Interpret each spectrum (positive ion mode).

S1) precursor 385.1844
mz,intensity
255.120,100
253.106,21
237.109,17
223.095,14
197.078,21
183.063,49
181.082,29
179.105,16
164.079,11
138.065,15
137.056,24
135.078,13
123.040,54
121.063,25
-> Tentative composition C17H30NaO8+. Retention time: 8.8 min.
Assigned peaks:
  121.063 C6H10NaO+
  135.078 C7H12NaO+
  137.056 C6H10NaO2+
  181.082 C8H14NaO3+
  197.078 C8H14NaO4+
  223.095 C10H16NaO4+
  237.109 C11H18NaO4+

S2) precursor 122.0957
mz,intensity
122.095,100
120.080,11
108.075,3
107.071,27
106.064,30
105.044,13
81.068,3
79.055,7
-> Tentative composition C8H12N+. A better scan would help confirm this. Retention time: 8.8 min.

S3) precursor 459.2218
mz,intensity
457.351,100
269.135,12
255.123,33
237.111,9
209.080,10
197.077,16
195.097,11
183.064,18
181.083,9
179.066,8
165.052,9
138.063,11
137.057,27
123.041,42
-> Probably not a sample metabolite as such: magnesium adduct ion, MgC16H38N3O8Cl+. Retention time: 8.8 min.

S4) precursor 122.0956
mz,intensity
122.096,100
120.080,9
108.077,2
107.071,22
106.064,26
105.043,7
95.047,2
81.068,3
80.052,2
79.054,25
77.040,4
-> Ion C8H12N+, likely [M+H]+ of C8H11N; structure open. Class: Pyridines and derivatives. A better scan would help confirm this. Retention time: 8.8 min.
Ranked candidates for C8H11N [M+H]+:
  31% 2,4,6-Trimethylpyridine, Cc1cc(C)nc(C)c1
  3% 2,3,6-trimethylpyridine, Cc1ccc(C)c(C)n1
  66% other
Assigned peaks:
  79.054 C6H7+
  106.064 C7H8N+
  122.096 C8H12N+ (precursor)

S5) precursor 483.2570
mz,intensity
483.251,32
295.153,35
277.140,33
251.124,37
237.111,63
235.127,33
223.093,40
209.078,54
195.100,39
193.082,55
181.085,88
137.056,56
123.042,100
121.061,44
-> Tentative composition C23H40NaO9+. A better scan would help confirm this. Retention time: 8.9 min.
Assigned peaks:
  137.056 C6H10NaO2+
  181.085 C10H13O3+
  193.082 C9H14NaO3+
  209.078 C9H14NaO4+
  223.093 C10H16NaO4+
  251.124 C12H20NaO4+
  277.140 C14H22NaO4+
  483.251 C23H40NaO9+ (precursor)

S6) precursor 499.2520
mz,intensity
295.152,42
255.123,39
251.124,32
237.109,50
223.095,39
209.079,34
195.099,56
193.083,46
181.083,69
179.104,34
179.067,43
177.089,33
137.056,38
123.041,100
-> Tentative formulas, best first: C23H40NaO10+, score 0.15. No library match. Retention time: 9.0 min.

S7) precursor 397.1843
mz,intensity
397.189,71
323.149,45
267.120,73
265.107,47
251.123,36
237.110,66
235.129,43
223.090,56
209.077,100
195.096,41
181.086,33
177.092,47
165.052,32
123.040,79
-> Precursor loses C6H10O5 to 235.129. No formula scored well. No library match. Retention time: 9.0 min.

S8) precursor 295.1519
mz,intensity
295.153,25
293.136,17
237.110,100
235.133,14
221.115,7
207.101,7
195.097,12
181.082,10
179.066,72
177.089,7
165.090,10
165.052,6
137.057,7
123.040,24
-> Tentative composition C14H24NaO5+. Retention time: 9.0 min.
Ranked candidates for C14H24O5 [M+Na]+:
  16% 1,2-bis[(4S)-2,2-dimethyl-1,3-dioxolan-4-yl]but-3-en-2-ol, C=CC(O)(CC1COC(C)(C)O1)C1COC(C)(C)O1
  84% other
Assigned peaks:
  137.057 C6H10NaO2+
  165.052 C7H10NaO3+
  165.090 C10H13O2+
  177.089 C9H14NaO2+
  179.066 C8H12NaO3+
  181.082 C8H14NaO3+
  195.097 C9H16NaO3+
  207.101 C12H15O3+
  235.133 C14H19O3+
  295.153 C14H24NaO5+ (precursor)

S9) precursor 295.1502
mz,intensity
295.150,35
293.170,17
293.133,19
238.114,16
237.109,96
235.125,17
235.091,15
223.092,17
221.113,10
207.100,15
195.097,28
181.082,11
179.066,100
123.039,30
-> No formula scored well. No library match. Retention time: 9.0 min.

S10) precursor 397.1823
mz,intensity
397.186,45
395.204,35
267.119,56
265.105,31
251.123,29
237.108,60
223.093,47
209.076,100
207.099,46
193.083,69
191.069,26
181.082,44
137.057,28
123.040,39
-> Tentative composition C20H29O8+. A better scan would help confirm this. Much of the strong signal is not assigned to this ion. Retention time: 9.1 min.

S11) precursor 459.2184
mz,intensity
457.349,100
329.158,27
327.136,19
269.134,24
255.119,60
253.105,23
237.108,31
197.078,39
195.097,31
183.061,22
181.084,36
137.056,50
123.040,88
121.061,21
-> Probably not a sample metabolite as such: magnesium adduct ion, MgC16H38N3O8Cl+. Retention time: 9.1 min.

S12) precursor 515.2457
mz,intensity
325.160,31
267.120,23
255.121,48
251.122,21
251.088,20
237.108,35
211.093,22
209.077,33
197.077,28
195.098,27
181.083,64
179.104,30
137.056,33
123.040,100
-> Tentative composition C21H35N6O9+. This spectrum alone may not be enough to confirm it. Retention time: 9.1 min.
Assigned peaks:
  179.104 C7H11N6+
  251.122 C9H19N2O6+

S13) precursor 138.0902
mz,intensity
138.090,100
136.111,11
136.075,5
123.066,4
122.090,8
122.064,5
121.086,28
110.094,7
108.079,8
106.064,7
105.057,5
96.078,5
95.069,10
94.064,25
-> Composition C8H12NO+; not identified further. A better scan would help confirm this. Retention time: 9.1 min.

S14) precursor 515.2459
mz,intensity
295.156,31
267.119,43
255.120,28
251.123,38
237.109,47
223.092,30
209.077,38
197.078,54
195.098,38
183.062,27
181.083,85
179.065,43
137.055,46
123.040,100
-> Tentative composition C21H35N6O9+. This spectrum alone may not be enough to confirm it. Retention time: 9.2 min.
Assigned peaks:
  179.065 C5H11N2O5+

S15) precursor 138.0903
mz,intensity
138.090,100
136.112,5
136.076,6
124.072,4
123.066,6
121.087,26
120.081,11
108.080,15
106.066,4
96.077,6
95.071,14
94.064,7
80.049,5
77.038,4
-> Tentative composition C8H12NO+. A better scan would help confirm this. Retention time: 9.2 min.

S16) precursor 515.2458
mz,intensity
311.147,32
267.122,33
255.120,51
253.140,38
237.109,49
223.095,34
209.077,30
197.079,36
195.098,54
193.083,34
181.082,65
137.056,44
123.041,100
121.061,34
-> Tentative composition C21H35N6O9+. This spectrum alone may not be enough to confirm it. Retention time: 9.2 min.
Assigned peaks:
  121.061 C3H9N2O3+

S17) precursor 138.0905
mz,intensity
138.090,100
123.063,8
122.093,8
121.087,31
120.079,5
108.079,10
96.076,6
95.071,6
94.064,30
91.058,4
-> Composition C8H12NO+; not identified further. A better scan would help confirm this. Retention time: 9.2 min.

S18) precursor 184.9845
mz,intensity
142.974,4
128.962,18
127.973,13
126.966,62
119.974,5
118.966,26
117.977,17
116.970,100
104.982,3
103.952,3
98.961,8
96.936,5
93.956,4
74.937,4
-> Reads as inorganic or metal-containing ion. Retention time: 9.4 min.

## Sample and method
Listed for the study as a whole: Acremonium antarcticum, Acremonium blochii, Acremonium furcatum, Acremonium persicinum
Acquired on: impact HD
Preparation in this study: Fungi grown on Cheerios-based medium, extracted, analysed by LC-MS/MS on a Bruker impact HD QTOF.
Sample metadata: medium: Cheerios-based medium; method: LC-MS/MS, Bruker impact HD
Data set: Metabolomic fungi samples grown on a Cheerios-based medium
